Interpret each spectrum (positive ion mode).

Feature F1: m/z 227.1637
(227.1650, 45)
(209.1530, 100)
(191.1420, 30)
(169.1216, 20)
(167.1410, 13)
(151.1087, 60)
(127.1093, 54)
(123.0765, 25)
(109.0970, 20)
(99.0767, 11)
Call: Likely formula C13H22O3 ([M+H]+, ion C13H23O3+). RT = 2.7 min

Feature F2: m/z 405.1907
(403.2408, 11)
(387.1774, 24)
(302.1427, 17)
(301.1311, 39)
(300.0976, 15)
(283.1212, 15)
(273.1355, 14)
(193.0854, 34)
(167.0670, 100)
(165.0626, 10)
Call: Composition C22H29O7+; not identified further. This scan alone may not settle the call. RT = 2.7 min

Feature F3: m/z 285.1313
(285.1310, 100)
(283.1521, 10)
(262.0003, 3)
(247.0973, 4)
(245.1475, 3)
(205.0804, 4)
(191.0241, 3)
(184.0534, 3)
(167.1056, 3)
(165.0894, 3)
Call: Composition C12H22NaO6+; not identified further. Another ion of the same compound would help confirm this. RT = 2.7 min

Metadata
Sample origin: Homo sapiens
MS platform: maXis
Material: skin
Clinical group: healthy
Data set: DrugMetabolism
Tags: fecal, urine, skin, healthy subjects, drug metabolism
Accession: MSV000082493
